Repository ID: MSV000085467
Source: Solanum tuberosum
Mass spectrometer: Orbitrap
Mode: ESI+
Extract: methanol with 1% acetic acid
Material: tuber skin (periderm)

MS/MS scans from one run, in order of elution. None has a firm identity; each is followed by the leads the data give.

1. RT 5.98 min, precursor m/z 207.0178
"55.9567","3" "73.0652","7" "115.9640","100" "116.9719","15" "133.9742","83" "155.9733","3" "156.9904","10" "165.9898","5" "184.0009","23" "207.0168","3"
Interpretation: Reads as inorganic or metal-containing ion.

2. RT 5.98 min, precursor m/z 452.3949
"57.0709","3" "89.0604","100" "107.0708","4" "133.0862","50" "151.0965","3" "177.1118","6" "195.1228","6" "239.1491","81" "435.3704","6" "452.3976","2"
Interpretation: Likely CCCCCCCCCCCCCCOCCOCCOCCOCCOCCO or a close isomer (C24H50O6, [M+NH4]+). Likely class: Organooxygen compounds.
Structure candidates for C24H50O6 [M+NH4]+, most likely first: CCCCCCCCCCCCCCOCCOCCOCCOCCOCCO, p=0.75; not listed, p=0.25
Peak formulas, by exact mass: 195.1228 C8H19O5+; 239.1491 C10H23O6+; 435.3704 C24H51O6+ (NH3 lost); 452.3976 precursor

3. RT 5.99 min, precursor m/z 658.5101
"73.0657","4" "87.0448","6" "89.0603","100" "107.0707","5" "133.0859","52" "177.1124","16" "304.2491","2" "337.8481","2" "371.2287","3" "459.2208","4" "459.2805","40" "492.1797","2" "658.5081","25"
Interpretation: Ion C33H72NO11+, likely [M+NH4]+ of C33H68O11; structure open. Likely class: Organooxygen compounds.
Structure candidates for C33H68O11 [M+NH4]+, most likely first: C13-Alcohol-10-ethoxylate, CCCCCCCCCCCCCOCCOCCOCCOCCOCCOCCOCCOCCOCCOCCO, p=0.23; CCCCCCCCCCCC(C)OCCOCCOCCOCCOCCOCCOCCOCCOCCOCCO, p=0.20; CC(C)CCCCCCCCCCOCCOCCOCCOCCOCCOCCOCCOCCOCCOCCO, p=0.05; not listed, p=0.52
Peak formulas, by exact mass: 87.0448 C4H7O2+; 89.0603 C4H9O2+; 107.0707 C4H11O3+; 133.0859 C6H13O3+; 177.1124 C8H17O4+; 459.2805 C20H43O11+; 658.5081 precursor

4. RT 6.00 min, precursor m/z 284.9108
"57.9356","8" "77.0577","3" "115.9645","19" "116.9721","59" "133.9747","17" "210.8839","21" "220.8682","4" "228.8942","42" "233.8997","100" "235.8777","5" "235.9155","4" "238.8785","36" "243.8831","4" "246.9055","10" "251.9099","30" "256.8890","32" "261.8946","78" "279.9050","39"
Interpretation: Reads as inorganic or metal-containing ion.

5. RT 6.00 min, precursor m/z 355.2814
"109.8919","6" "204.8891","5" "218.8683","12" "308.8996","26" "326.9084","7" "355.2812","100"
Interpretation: Best ion formula, uncertain: C19H40NaO4+. Another ion of the same compound would help confirm this.

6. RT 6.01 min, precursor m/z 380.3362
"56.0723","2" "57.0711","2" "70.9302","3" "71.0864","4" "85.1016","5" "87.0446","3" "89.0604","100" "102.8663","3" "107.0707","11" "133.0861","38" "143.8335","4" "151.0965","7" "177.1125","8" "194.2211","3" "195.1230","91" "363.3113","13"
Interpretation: [M+NH4]+ of C20H42O5; a weak lead is 3,6,9,12-Tetraoxatetracosan-1-ol, CCCCCCCCCCCCOCCOCCOCCOCCO or something close to it. Likely class: Organooxygen compounds.
Structure candidates for C20H42O5 [M+NH4]+, most likely first: 3,6,9,12-Tetraoxatetracosan-1-ol, CCCCCCCCCCCCOCCOCCOCCOCCO, p=0.68; 2-[2-[2-(2-dodecan-2-yloxyethoxy)ethoxy]ethoxy]ethanol, CCCCCCCCCCC(C)OCCOCCOCCOCCO, p=0.09; 2-[2-[2-(2-dodecan-3-yloxyethoxy)ethoxy]ethoxy]ethanol, CCCCCCCCCC(CC)OCCOCCOCCOCCO, p=0.06; not listed, p=0.17
Peak formulas, by exact mass: 85.1016 C6H13+; 107.0707 C4H11O3+; 151.0965 C6H15O4+; 195.1230 C8H19O5+; 363.3113 C20H43O5+ (NH3 lost)

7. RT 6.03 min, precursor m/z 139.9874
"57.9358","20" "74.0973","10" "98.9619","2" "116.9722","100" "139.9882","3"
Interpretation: Reads as inorganic or metal-containing ion.

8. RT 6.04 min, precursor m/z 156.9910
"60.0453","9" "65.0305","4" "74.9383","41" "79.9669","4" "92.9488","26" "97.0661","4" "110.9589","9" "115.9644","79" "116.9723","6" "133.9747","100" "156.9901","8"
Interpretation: Reads as inorganic or metal-containing ion.

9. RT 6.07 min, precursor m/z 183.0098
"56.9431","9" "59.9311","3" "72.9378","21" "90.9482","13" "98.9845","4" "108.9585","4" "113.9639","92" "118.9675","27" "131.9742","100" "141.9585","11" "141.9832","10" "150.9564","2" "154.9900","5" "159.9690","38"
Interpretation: Reads as inorganic or metal-containing ion.

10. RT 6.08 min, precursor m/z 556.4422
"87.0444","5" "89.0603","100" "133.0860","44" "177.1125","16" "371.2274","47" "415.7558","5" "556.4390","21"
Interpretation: Likely Octaethylene glycol monododecyl ether, CCCCCCCCCCCCOCCOCCOCCOCCOCCOCCOCCOCCO or a close isomer (C28H58O9, [M+NH4]+). Likely class: Organooxygen compounds.
Structure candidates for C28H58O9 [M+NH4]+, most likely first: Octaethylene glycol monododecyl ether, CCCCCCCCCCCCOCCOCCOCCOCCOCCOCCOCCOCCO, p=0.75; not listed, p=0.25
Peak formulas, by exact mass: 87.0444 C4H7O2+; 89.0603 C4H9O2+; 133.0860 C6H13O3+; 177.1125 C8H17O4+; 371.2274 C16H35O9+; 556.4390 precursor

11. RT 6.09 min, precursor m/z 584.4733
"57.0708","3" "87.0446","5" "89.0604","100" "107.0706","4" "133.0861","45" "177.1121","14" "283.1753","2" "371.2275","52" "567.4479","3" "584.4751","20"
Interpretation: [M+NH4]+ of C30H62O9; a weak lead is CCCCCCCCCCCCCCOCCOCCOCCOCCOCCOCCOCCOCCO or something close to it. Likely class: Organooxygen compounds.
Structure candidates for C30H62O9 [M+NH4]+, most likely first: CCCCCCCCCCCCCCOCCOCCOCCOCCOCCOCCOCCOCCO, p=0.59; not listed, p=0.41
Peak formulas, by exact mass: 87.0446 C4H7O2+; 89.0604 C4H9O2+; 133.0861 C6H13O3+; 177.1121 C8H17O4+; 371.2275 C16H35O9+; 584.4751 precursor

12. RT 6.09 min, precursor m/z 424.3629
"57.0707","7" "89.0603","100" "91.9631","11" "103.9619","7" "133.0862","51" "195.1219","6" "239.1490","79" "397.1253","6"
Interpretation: Likely Laureth-5, CCCCCCCCCCCCOCCOCCOCCOCCOCCO or a close isomer (C22H46O6, [M+NH4]+). Likely class: Organooxygen compounds.
Structure candidates for C22H46O6 [M+NH4]+, most likely first: Laureth-5, CCCCCCCCCCCCOCCOCCOCCOCCOCCO, p=0.48; CCCCCCCCCCC(C)OCCOCCOCCOCCOCCO, p=0.17; CCCCCCCCCC(CC)OCCOCCOCCOCCOCCO, p=0.09; CCCCCCCC(CCCC)OCCOCCOCCOCCOCCO, p=0.04; not listed, p=0.22
Peak formulas, by exact mass: 57.0707 C4H9+; 195.1219 C8H19O5+; 239.1490 C10H23O6+

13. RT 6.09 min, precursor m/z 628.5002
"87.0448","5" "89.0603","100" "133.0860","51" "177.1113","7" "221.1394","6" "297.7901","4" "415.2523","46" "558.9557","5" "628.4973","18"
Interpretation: [M+NH4]+ of C32H66O10; a weak lead is CCCCCCCCCCCCCCOCCOCCOCCOCCOCCOCCOCCOCCOCCO or something close to it. Likely class: Organooxygen compounds.
Structure candidates for C32H66O10 [M+NH4]+, most likely first: CCCCCCCCCCCCCCOCCOCCOCCOCCOCCOCCOCCOCCOCCO, p=0.65; not listed, p=0.35
Peak formulas, by exact mass: 87.0448 C4H7O2+; 89.0603 C4H9O2+; 133.0860 C6H13O3+; 221.1394 C10H21O5+; 415.2523 C18H39O10+; 628.4973 precursor

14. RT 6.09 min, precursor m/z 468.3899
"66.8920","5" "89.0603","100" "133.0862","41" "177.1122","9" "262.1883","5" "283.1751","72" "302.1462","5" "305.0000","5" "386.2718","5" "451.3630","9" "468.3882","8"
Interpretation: Ion C24H54NO7+, likely [M+NH4]+ of C24H50O7; structure open. Likely class: Organooxygen compounds.
Structure candidates for C24H50O7 [M+NH4]+, most likely first: Hexaethylene glycol monododecyl ether, CCCCCCCCCCCCOCCOCCOCCOCCOCCOCCO, p=0.38; CCCCCCCCCCC(C)OCCOCCOCCOCCOCCOCCO (in silico), p=0.05; not listed, p=0.57
Peak formulas, by exact mass: 283.1751 C12H27O7+; 451.3630 C24H51O7+ (NH3 lost); 468.3882 precursor

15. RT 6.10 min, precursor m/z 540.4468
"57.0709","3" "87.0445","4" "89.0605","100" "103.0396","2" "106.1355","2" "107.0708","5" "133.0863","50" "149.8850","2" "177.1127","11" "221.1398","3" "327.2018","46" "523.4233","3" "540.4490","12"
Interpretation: [M+NH4]+ of C28H58O8; a weak lead is CCCCCCCCCCCCCCOCCOCCOCCOCCOCCOCCOCCO or something close to it. Likely class: Organooxygen compounds.
Structure candidates for C28H58O8 [M+NH4]+, most likely first: CCCCCCCCCCCCCCOCCOCCOCCOCCOCCOCCOCCO, p=0.61; not listed, p=0.39
Peak formulas, by exact mass: 107.0708 C4H11O3+; 327.2018 C14H31O8+; 540.4490 precursor

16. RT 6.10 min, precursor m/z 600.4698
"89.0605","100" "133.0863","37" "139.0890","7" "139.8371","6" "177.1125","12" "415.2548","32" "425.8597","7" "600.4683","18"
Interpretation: Likely Polidocanol, CCCCCCCCCCCCOCCOCCOCCOCCOCCOCCOCCOCCOCCO or a close isomer (C30H62O10, [M+NH4]+). Likely class: Organooxygen compounds.
Structure candidates for C30H62O10 [M+NH4]+, most likely first: Polidocanol, CCCCCCCCCCCCOCCOCCOCCOCCOCCOCCOCCOCCOCCO, p=0.71; not listed, p=0.29
Peak formulas, by exact mass: 89.0605 C4H9O2+; 133.0863 C6H13O3+; 177.1125 C8H17O4+; 415.2548 C18H39O10+; 600.4683 precursor

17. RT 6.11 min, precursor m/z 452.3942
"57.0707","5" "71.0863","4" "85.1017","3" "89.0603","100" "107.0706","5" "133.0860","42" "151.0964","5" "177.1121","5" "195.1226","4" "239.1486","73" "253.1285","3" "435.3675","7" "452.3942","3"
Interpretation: Likely CCCCCCCCCCCCCCOCCOCCOCCOCCOCCO or a close isomer (C24H50O6, [M+NH4]+). Likely class: Organooxygen compounds.
Structure candidates for C24H50O6 [M+NH4]+, most likely first: CCCCCCCCCCCCCCOCCOCCOCCOCCOCCO, p=0.75; not listed, p=0.25
Peak formulas, by exact mass: 57.0707 C4H9+; 107.0706 C4H11O3+; 151.0964 C6H15O4+; 239.1486 C10H23O6+; 435.3675 C24H51O6+ (NH3 lost); 452.3942 precursor

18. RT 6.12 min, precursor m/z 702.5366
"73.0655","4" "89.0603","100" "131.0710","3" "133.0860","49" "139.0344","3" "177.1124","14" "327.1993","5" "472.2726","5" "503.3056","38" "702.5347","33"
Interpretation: Ion C35H76NO12+, likely [M+NH4]+ of C35H72O12; structure open. Likely class: Organooxygen compounds.
Structure candidates for C35H72O12 [M+NH4]+, most likely first: CCCCCCCCCCCCCOCCOCCOCCOCCOCCOCCOCCOCCOCCOCCOCCO, p=0.46; CC(C)CCCCCCCCCCOCCOCCOCCOCCOCCOCCOCCOCCOCCOCCOCCO, p=0.04; not listed, p=0.50
Peak formulas, by exact mass: 89.0603 C4H9O2+; 133.0860 C6H13O3+; 177.1124 C8H17O4+; 503.3056 C22H47O12+; 702.5347 precursor

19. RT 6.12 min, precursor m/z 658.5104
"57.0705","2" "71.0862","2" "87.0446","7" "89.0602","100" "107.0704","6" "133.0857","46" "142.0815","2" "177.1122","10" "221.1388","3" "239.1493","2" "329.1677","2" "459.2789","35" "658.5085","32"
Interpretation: Ion C33H72NO11+, likely [M+NH4]+ of C33H68O11; structure open. Likely class: Organooxygen compounds.
Structure candidates for C33H68O11 [M+NH4]+, most likely first: C13-Alcohol-10-ethoxylate, CCCCCCCCCCCCCOCCOCCOCCOCCOCCOCCOCCOCCOCCOCCO, p=0.23; CCCCCCCCCCCC(C)OCCOCCOCCOCCOCCOCCOCCOCCOCCOCCO, p=0.20; CC(C)CCCCCCCCCCOCCOCCOCCOCCOCCOCCOCCOCCOCCOCCO, p=0.05; not listed, p=0.52
Peak formulas, by exact mass: 87.0446 C4H7O2+; 89.0602 C4H9O2+; 107.0704 C4H11O3+; 133.0857 C6H13O3+; 177.1122 C8H17O4+; 459.2789 C20H43O11+; 658.5085 precursor
